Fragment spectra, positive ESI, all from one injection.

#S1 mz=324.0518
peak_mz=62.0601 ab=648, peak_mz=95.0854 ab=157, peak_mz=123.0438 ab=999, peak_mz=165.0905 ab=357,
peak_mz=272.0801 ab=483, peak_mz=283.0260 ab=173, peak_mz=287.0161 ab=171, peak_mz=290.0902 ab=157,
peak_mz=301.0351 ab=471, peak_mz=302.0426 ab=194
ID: Small ions: 123.0438 C7H7O2+, 95.0854 C7H11+, 62.0601 C2H8NO+. Candidate ion formulas, none certain: C17H11ClN3O2+, score 0.12. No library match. Retention 71 s.

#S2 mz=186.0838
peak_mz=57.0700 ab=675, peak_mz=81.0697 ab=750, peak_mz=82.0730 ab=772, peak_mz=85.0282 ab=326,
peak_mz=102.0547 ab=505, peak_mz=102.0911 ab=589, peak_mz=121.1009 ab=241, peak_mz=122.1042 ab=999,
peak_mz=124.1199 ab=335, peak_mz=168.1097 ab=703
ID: Ion formula probably C9H13O4+. The selected precursor is its M+1 isotope peak. Retention 124 s.

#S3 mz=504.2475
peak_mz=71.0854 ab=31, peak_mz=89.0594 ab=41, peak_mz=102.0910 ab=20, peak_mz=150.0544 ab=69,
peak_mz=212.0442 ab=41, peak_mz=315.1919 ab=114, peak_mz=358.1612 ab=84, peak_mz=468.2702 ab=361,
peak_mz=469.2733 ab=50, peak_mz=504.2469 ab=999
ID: Neutral losses: HCl to 468.2702. Small ions: 102.0910 C5H12NO+, 89.0594 C4H9O2+, 71.0854 C5H11+. No formula scored well. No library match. Retention 415 s.

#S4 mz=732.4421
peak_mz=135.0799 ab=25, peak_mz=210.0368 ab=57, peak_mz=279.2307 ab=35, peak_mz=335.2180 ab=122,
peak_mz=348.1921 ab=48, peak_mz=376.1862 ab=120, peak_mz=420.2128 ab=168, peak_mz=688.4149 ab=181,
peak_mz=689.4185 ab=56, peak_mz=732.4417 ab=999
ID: Small ions: 135.0799 C9H11O+. No formula scored well. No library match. Retention 449 s.

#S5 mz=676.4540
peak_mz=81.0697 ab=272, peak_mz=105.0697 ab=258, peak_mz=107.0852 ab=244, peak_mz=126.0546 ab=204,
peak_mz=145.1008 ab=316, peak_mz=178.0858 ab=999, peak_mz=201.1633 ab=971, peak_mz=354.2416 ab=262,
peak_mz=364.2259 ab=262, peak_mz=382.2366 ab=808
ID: Small ions: 145.1008 C11H13+, 126.0546 C6H8NO2+, 107.0852 C8H11+, 105.0697 C8H9+, 81.0697 C6H9+. Candidate ion formulas, none certain: C42H62NO6+, score 0.32. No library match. Retention 543 s.

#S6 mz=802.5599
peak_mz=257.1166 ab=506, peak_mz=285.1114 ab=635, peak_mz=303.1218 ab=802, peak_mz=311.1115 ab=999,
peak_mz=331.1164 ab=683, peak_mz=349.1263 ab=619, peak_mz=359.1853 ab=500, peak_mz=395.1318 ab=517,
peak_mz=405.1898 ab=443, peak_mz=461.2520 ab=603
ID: No formula scored well. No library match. Retention 597 s.

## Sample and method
Organism: Alternaria
MS platform: Q Exactive
Study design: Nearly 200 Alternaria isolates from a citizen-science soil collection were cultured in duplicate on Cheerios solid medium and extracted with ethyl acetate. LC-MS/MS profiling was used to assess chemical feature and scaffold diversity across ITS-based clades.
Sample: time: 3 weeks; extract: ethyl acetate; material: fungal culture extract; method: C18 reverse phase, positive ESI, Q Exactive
Dataset: Chemical and Genetic Fungal Diversity
Repository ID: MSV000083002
